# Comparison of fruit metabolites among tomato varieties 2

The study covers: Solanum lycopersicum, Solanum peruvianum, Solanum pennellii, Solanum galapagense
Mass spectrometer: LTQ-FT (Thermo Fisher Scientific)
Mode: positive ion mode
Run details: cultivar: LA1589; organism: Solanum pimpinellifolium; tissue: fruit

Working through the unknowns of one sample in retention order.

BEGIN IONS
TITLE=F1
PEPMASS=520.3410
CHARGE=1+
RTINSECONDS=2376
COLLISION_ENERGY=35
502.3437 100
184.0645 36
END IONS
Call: Best ion formula, uncertain: C26H51NO7P+. A better scan would help confirm this. Some main peaks are unassigned, so the spectrum may be mixed.

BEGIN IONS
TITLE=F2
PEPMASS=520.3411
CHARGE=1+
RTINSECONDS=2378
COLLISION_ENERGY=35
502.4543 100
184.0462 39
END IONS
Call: Best ion formula, uncertain: C26H51NO7P+. A better scan would help confirm this. Some main peaks are unassigned, so the spectrum may be mixed.

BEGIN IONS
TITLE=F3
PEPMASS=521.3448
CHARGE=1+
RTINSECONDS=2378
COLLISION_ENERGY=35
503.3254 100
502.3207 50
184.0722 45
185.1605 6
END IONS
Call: Best ion formula, uncertain: C26H51NO7P+. What was isolated is the M+1 isotope of that ion.

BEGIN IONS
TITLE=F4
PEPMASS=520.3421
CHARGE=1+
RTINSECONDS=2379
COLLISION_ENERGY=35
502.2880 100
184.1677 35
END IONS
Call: Best ion formula, uncertain: C26H51NO7P+. A better scan would help confirm this. Some main peaks are unassigned, so the spectrum may be mixed.

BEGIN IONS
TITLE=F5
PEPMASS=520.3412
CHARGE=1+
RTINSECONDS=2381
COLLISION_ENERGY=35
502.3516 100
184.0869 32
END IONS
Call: Best ion formula, uncertain: C26H51NO7P+. A better scan would help confirm this. Some main peaks are unassigned, so the spectrum may be mixed.

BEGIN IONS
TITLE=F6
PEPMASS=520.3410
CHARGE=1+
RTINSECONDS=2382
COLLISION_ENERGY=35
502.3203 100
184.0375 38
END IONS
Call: Best ion formula, uncertain: C26H51NO7P+. A better scan would help confirm this. Some main peaks are unassigned, so the spectrum may be mixed.

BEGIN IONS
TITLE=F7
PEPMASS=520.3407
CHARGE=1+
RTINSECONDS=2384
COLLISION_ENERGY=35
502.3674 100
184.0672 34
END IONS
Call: Best ion formula, uncertain: C26H51NO7P+. Some main peaks are unassigned, so the spectrum may be mixed.

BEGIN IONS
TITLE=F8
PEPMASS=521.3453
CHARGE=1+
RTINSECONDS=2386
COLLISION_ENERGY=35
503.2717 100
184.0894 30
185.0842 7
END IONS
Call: Best ion formula, uncertain: C26H51NO7P+. What was isolated is the M+1 isotope of that ion.

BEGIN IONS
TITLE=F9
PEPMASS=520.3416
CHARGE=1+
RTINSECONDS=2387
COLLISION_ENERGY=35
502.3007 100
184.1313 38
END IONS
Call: Best ion formula, uncertain: C26H51NO7P+. A better scan would help confirm this. Estimated probability 0.70.

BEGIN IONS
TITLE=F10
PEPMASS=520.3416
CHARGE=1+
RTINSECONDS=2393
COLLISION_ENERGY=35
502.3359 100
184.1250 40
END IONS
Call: Best ion formula, uncertain: C26H51NO7P+. A better scan would help confirm this.

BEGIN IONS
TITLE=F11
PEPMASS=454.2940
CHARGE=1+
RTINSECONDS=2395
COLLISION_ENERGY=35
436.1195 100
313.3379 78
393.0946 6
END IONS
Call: Best ion formula, uncertain: C21H45NO7P+. A better scan would help confirm this. Some main peaks are unassigned, so the spectrum may be mixed.

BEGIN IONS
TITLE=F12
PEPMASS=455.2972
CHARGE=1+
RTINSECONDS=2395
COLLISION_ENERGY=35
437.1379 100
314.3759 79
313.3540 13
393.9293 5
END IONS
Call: Best ion formula, uncertain: C21H45NO7P+. What was isolated is the M+1 isotope of that ion.

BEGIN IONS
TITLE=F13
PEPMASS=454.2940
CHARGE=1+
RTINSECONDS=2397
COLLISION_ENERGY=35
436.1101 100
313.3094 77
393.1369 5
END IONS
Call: Best ion formula, uncertain: C21H45NO7P+. A better scan would help confirm this. Some main peaks are unassigned, so the spectrum may be mixed.

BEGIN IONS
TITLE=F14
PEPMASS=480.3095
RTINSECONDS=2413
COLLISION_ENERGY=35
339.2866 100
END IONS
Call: Best ion formula, uncertain: C23H47NO7P+. A better scan would help confirm this. Estimated probability 0.70.
Fragment ions: m/z 339.2866 C21H39O3+ (C2H8NO4P lost)

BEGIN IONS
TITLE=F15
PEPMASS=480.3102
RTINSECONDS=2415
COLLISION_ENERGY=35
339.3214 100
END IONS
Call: Best ion formula, uncertain: C23H47NO7P+. A better scan would help confirm this.

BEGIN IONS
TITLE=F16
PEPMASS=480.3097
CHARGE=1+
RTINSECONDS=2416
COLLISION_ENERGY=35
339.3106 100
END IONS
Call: Best ion formula, uncertain: C23H47NO7P+. A better scan would help confirm this. Estimated probability 0.70.

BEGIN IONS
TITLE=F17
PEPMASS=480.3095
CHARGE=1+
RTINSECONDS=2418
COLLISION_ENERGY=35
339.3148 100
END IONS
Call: Best ion formula, uncertain: C23H47NO7P+. A better scan would help confirm this. Estimated probability 0.70.

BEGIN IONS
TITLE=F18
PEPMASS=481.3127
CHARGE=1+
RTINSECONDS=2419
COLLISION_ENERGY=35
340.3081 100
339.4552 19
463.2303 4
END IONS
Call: Best ion formula, uncertain: C23H47NO7P+. What was isolated is the M+1 isotope of that ion.

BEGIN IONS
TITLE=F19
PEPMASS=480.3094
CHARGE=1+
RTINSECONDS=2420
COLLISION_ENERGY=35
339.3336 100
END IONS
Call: Best ion formula, uncertain: C23H47NO7P+. A better scan would help confirm this.
